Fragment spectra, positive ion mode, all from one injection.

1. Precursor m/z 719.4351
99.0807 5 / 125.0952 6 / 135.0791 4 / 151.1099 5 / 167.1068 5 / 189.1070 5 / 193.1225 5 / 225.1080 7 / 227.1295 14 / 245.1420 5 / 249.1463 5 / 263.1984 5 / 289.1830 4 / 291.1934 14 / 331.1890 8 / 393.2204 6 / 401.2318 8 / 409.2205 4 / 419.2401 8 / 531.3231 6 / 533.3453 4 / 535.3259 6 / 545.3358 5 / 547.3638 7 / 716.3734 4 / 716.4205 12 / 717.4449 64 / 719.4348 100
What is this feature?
By mass alone: 167.1068 C10H15O2+, 99.0807 C6H11O+. Retention time: 8.2 min.

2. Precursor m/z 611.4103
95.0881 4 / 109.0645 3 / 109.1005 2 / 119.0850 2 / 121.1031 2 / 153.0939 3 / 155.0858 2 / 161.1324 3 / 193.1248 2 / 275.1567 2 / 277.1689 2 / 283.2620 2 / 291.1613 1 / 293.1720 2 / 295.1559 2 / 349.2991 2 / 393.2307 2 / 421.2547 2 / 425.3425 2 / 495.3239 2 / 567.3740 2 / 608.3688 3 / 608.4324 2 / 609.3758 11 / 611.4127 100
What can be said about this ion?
By mass alone: 161.1324 C12H17+, 155.0858 C12H11+, 119.0850 C9H11+, 109.1005 C8H13+, 109.0645 C7H9O+. Retention time: 8.6 min.

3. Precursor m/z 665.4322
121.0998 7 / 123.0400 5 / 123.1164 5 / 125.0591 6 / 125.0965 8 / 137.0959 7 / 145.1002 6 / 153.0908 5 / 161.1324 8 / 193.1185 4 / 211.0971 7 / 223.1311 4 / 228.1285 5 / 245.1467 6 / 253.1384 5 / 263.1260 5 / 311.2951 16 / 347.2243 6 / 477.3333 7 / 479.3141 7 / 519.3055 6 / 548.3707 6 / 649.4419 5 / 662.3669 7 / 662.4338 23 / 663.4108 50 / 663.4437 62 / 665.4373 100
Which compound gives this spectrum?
By mass alone: 161.1324 C12H17+, 137.0959 C9H13O+, 125.0965 C8H13O+, 123.1164 C9H15+. Retention time: 8.5 min.

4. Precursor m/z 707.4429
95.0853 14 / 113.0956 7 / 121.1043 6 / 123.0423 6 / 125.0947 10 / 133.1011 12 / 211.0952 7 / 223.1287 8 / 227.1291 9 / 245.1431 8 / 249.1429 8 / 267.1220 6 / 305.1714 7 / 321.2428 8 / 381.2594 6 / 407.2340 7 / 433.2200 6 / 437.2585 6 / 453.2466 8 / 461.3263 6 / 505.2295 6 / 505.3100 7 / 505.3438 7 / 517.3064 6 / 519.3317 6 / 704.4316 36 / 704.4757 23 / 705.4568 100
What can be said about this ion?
By mass alone: 133.1011 C10H13+, 113.0956 C7H13O+, 95.0853 C7H11+. Retention time: 8.5 min.

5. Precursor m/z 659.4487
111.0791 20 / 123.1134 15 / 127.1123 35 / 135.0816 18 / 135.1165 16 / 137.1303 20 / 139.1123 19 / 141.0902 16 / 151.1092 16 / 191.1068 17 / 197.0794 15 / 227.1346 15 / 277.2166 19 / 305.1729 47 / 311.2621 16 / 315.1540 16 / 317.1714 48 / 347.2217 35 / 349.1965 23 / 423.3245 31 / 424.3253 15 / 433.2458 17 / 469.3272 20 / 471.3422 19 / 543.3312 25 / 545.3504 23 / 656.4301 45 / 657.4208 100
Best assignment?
By mass alone: 135.1165 C10H15+. Retention time: 8.3 min.

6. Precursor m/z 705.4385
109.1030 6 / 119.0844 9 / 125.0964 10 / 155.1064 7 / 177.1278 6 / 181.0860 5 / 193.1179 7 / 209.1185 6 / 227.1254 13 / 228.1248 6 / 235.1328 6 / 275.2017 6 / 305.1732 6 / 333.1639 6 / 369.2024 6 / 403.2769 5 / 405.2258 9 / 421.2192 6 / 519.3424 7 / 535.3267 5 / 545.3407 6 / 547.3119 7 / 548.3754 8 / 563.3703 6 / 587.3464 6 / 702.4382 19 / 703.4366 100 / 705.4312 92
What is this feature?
By mass alone: 155.1064 C9H15O2+, 125.0964 C8H13O+. Retention time: 8.3 min.

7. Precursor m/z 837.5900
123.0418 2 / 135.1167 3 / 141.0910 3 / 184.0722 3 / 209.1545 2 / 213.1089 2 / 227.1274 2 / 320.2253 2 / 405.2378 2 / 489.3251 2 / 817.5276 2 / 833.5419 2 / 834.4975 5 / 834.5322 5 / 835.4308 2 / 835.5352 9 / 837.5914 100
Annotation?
By mass alone: 141.0910 C8H13O2+, 135.1167 C10H15+. Retention time: 9.1 min.

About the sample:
Organism or sample type: Homo sapiens
Acquired on: maXis
Study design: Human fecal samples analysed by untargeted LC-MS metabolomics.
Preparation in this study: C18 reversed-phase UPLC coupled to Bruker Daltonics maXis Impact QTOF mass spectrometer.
Sample: method: C18 reversed-phase UPLC, Bruker maXis Impact QTOF; material: feces
Project: ONR - Human- QTOF
Repository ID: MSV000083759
